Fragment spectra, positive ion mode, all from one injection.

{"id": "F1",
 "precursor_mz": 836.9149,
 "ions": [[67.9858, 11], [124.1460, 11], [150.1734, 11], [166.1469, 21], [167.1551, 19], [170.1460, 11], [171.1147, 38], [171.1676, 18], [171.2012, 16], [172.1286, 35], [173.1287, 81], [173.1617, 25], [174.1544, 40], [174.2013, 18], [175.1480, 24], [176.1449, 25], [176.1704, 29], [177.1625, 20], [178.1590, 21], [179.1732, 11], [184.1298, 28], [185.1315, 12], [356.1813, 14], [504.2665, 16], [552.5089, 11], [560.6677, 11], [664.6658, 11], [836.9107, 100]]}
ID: Small ions: 167.1551 C10H19N2+. No formula scored well. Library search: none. Observed at 662 s.

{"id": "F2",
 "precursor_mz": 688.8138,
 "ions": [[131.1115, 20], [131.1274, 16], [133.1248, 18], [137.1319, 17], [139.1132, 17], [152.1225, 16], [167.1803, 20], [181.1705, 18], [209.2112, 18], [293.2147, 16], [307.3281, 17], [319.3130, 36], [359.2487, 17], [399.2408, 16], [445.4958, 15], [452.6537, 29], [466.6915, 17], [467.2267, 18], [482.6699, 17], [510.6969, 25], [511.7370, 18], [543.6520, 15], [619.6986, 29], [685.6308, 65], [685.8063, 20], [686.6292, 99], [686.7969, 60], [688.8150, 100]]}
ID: Small ions: 167.1803 C12H23+, 137.1319 C10H17+. No formula scored well. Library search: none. Observed at 674 s.

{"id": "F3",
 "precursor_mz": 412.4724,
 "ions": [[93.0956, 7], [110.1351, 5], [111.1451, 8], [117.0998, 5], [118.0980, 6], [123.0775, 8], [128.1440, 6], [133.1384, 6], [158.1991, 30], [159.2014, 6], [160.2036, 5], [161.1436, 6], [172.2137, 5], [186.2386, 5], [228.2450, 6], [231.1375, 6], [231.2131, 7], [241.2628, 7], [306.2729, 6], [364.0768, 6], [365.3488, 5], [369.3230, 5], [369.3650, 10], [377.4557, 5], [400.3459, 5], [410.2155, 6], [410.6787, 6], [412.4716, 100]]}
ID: Small ions: 128.1440 C8H18N+, 118.0980 C4H12N3O+. No formula scored well. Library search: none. Observed at 684 s.

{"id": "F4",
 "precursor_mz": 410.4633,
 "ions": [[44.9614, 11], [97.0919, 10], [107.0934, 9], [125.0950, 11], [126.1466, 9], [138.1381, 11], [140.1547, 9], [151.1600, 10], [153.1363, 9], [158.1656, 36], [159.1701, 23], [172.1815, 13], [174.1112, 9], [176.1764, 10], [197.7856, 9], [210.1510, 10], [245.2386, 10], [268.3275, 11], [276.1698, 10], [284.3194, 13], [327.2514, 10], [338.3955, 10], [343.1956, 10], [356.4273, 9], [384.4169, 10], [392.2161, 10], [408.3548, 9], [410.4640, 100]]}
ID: Small ions: 172.1815 C9H22N3+, 158.1656 C8H20N3+. No formula scored well. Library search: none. Observed at 686 s.

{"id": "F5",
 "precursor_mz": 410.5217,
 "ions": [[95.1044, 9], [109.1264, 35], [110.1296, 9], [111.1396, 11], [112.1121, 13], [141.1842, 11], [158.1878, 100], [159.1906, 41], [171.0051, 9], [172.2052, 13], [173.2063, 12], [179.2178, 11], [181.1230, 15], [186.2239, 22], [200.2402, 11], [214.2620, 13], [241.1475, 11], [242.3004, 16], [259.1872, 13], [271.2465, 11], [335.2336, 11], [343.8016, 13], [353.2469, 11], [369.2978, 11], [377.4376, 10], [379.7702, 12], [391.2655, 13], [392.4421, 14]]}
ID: Small ions: 172.2052 C11H26N+, 112.1121 C7H14N+. No formula scored well. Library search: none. Observed at 688 s.

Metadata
Species named by the depositors: Pseudomonas aeruginosa group
Mass spectrometer: maXis
Sample metadata: setting: pH 6.5; material: sputum culture in artificial CF medium
Study: WinCF pH Experiments
